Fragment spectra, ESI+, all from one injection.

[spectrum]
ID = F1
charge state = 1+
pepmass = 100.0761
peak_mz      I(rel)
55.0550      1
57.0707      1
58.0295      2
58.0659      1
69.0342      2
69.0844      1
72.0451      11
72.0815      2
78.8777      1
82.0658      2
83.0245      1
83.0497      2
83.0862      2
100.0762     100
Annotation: Likely formula C5H9NO ([M+H]+, ion C5H10NO+). RT 460 s. Collision energy 35.
Candidates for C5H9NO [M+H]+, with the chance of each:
Butyl isocyanate, CCCCN=C=O, p=0.16
4-ethylazetidin-2-one, CCC1CC(=O)N1, p=0.07
other, p=0.77
Peak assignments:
m/z 100.0762 precursor
m/z 83.0497 C5H7O+ loss of NH3
m/z 82.0658 C5H8N+ loss of H2O
m/z 72.0815 C4H10N+ loss of CO
m/z 72.0451 C3H6NO+ loss of C2H4
m/z 69.0342 C4H5O+ loss of CH5N
m/z 58.0659 C3H8N+ loss of C2H2O
m/z 58.0295 C2H4NO+ loss of C3H6
m/z 57.0707 C4H9+ loss of HNCO
m/z 55.0550 C4H7+ loss of CH3NO

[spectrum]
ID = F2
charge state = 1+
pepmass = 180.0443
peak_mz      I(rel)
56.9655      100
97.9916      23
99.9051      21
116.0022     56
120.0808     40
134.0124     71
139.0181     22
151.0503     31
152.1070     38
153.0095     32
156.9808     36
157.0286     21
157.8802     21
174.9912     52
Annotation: Reads as calcium adduct ion (CaC6H10N3O+). A better scan would help confirm this. RT 460 s. Collision energy 35.

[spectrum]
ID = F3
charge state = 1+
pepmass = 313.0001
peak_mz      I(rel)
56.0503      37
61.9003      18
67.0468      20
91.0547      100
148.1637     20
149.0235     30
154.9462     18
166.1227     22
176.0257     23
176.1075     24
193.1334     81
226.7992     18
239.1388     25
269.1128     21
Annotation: Small ions: 91.0547 C7H7+. No formula scored well. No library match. RT 460 s. Collision energy 35.

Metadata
MS platform: Q Exactive
Setting: Puget Sound seawater, 8 m depth, summer
Dose: 90 nM
Method: HILIC positive mode DDA
Time: 96 hours
Treatment: 13C7,15N-labelled homarine
Material: marine particulate matter on filter
Latitude and longitude as deposited: 48.15 N, 123.01 W
Data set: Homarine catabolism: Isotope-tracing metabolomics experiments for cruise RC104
